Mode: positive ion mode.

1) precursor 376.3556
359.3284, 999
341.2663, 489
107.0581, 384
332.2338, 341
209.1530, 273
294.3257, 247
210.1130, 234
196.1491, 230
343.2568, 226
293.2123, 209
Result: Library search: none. No formula scored well. Mass differences fit NH3 to 359.3284. tR 47.9 min.

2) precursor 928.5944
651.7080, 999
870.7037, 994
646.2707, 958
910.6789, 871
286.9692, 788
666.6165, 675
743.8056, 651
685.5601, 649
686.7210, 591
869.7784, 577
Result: Best ion formula, uncertain: C49H87NO13P+. A better scan would help confirm this. tR 48.2 min.

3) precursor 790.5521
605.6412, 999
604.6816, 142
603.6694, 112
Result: Best ion formula, uncertain: C42H79NO10P+. What was isolated is the M+2 isotope of that ion. tR 50.2 min.

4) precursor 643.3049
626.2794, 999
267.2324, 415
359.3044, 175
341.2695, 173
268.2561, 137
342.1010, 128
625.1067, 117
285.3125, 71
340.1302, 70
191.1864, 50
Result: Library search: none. No formula scored well. Mass differences fit NH3 to 626.2794. tR 52.6 min.

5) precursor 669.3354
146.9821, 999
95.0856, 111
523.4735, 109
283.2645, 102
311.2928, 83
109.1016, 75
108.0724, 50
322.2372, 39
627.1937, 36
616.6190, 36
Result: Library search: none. No formula scored well. Small ions: 109.1016 C8H13+, 95.0856 C7H11+. tR 52.7 min.

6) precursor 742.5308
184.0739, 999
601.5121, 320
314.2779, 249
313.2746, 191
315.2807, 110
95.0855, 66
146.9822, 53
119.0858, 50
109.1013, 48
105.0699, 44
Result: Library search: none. No formula scored well. Mass differences fit C2H8NO4P to 601.5121. Small ions: 119.0858 C9H11+, 95.0855 C7H11+. tR 53.9 min.

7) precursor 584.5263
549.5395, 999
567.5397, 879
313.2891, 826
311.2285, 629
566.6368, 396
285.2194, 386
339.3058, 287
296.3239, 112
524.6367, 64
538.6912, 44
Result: Best ion formula, uncertain: C35H70NO5+. Some main peaks are unassigned, so the spectrum may be mixed. tR 58.5 min.

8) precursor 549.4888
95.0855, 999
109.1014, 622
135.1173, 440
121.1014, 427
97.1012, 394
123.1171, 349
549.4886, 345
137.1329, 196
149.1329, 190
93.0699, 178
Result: Composition C35H65O4+; not identified further. A better scan would help confirm this. tR 58.5 min.
Peak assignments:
  m/z 549.4886 precursor
  m/z 149.1329 C11H17+
  m/z 137.1329 C10H17+
  m/z 135.1173 C10H15+
  m/z 123.1171 C9H15+
  m/z 121.1014 C9H13+
  m/z 109.1014 C8H13+
  m/z 97.1012 C7H13+
  m/z 95.0855 C7H11+
  m/z 93.0699 C7H9+

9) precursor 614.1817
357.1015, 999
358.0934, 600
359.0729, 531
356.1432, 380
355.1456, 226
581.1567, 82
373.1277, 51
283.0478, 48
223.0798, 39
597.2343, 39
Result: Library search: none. Tentative formulas, best first: C29H32N3O10S+, score 0.12. tR 58.5 min.

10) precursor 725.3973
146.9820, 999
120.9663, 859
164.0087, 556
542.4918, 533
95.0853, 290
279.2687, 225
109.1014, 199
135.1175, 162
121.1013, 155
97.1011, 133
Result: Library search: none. No formula scored well. Small ions: 135.1175 C10H15+, 121.1013 C9H13+, 109.1014 C8H13+, 97.1011 C7H13+, 95.0853 C7H11+. tR 59.2 min.

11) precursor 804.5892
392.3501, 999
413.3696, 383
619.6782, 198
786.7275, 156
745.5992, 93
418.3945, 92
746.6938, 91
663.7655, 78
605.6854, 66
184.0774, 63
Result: Composition C47H83NO7P+; not identified further. A better scan would help confirm this. tR 60.4 min.

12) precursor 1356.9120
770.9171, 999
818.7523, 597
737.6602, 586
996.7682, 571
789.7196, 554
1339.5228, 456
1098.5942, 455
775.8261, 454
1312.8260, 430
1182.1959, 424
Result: Best ion formula, uncertain: C68H130N3O23+. This ion alone may not settle the call. Some main peaks are unassigned, so the spectrum may be mixed. tR 60.7 min.

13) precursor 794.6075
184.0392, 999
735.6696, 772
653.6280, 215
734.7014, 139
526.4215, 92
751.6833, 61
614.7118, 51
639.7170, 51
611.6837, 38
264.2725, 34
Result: Tentatively the lipid PC O-38:5 (C46H84NO7P, [M+H]+). tR 60.8 min.

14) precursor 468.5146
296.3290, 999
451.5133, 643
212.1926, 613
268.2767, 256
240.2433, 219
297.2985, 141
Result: Best ion formula, uncertain: C31H66NO+. tR 62.3 min.

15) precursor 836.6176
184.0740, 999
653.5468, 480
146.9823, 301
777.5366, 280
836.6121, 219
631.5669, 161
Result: Tentatively the lipid PC 40:5 (C48H86NO8P, [M+H]+). This spectrum alone may not be enough to confirm it. tR 62.6 min.
Peak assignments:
  m/z 836.6121 precursor
  m/z 653.5468 C36H78O7P+ (C12H9NO lost)
  m/z 631.5669 C41H75O4+
  m/z 184.0740 C5H15NO4P+

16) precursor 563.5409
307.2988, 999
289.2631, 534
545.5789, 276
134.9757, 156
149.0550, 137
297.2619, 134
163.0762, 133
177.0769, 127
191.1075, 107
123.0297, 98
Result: Best ion formula, uncertain: C37H71O3+. tR 63.6 min.

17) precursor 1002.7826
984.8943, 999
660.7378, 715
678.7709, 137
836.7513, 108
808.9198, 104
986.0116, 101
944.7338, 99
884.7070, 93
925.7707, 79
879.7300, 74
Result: Best ion formula, uncertain: C56H108NO13+. A better scan would help confirm this. tR 64.5 min.

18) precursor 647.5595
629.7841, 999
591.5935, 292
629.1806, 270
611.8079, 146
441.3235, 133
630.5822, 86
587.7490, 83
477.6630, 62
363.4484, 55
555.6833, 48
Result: Reads as inorganic or metal-containing ion. tR 65.4 min.

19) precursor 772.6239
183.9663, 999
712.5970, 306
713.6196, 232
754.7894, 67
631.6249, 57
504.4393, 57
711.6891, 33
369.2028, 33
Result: Best ion formula, uncertain: C44H87NO7P+. A better scan would help confirm this. Some main peaks are unassigned, so the spectrum may be mixed. tR 66.8 min.

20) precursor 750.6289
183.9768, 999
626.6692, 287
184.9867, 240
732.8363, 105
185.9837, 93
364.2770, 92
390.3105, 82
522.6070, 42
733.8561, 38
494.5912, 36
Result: Best ion formula, uncertain: C45H84NO7+. A better scan would help confirm this. Some main peaks are unassigned, so the spectrum may be mixed. tR 67.9 min.

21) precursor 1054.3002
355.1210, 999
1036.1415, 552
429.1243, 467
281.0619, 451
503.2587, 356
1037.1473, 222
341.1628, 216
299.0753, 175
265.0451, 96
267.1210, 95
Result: Reads as siloxane background ion. A better scan would help confirm this. tR 68.5 min.

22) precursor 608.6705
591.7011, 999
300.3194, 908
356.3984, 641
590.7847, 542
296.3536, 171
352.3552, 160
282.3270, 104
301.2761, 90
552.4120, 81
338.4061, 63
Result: Best ion formula, uncertain: C41H86NO+. A better scan would help confirm this. tR 68.8 min.

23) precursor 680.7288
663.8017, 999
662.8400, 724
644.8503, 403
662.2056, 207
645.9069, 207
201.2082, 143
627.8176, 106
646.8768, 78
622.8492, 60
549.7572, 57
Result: Reads as inorganic or metal-containing ion. tR 68.9 min.

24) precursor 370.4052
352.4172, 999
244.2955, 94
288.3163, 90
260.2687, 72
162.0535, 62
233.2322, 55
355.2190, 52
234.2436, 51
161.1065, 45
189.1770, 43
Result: Best ion formula, uncertain: C24H52NO+. A better scan would help confirm this. Some main peaks are unassigned, so the spectrum may be mixed. tR 69.3 min.

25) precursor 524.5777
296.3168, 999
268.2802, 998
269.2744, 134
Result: Best ion formula, uncertain: C35H74NO+. tR 69.9 min.

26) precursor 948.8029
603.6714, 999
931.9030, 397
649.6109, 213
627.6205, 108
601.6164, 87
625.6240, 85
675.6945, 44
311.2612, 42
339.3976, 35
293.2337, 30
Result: Composition C61H106NO6+; not identified further. tR 70.4 min.

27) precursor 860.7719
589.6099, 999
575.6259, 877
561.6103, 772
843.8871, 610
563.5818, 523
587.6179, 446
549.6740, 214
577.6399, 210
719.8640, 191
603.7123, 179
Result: Best ion formula, uncertain: C54H102NO6+. tR 70.5 min.

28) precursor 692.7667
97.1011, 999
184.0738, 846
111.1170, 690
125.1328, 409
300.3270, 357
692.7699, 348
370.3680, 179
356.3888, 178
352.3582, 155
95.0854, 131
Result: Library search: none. No formula scored well. Small ions: 125.1328 C9H17+, 111.1170 C8H15+, 97.1011 C7H13+, 95.0854 C7H11+. tR 71.2 min.

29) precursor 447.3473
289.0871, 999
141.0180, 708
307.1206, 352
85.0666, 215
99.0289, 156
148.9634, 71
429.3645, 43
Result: Best ion formula, uncertain: C28H47O4+. Some main peaks are unassigned, so the spectrum may be mixed. tR 73.7 min.

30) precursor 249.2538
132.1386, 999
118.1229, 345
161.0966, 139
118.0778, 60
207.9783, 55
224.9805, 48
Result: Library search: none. No formula scored well. Small ions: 132.1386 C7H18NO+, 118.1229 C6H16NO+. tR 75.3 min.

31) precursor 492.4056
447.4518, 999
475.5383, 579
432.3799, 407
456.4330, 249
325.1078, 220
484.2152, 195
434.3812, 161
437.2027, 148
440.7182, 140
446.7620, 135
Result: Best ion formula, uncertain: C30H54NO4+. Some main peaks are unassigned, so the spectrum may be mixed. tR 76.6 min.

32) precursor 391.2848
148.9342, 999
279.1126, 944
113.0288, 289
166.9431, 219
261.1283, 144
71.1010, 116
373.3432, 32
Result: Best ion formula, uncertain: C24H39O4+. A better scan would help confirm this. Some main peaks are unassigned, so the spectrum may be mixed. tR 77.1 min.

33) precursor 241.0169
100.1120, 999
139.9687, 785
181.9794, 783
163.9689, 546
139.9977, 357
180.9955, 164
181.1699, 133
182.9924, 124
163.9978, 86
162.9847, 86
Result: Likely calcium adduct ion: CaC4H13N2O5S+. tR 79.1 min.

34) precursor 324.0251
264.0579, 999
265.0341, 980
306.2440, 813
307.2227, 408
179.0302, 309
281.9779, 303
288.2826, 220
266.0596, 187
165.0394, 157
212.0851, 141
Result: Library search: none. No formula scored well. Mass differences fit C3H6 to 281.9779. tR 80.6 min.

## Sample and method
Organism: Homo sapiens
MS platform: LTQ Orbitrap Velos
Method: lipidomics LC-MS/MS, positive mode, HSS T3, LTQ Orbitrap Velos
Material: primary lung fibroblasts
Treatment: mock infection (no virus)
Time: 36 h
Title: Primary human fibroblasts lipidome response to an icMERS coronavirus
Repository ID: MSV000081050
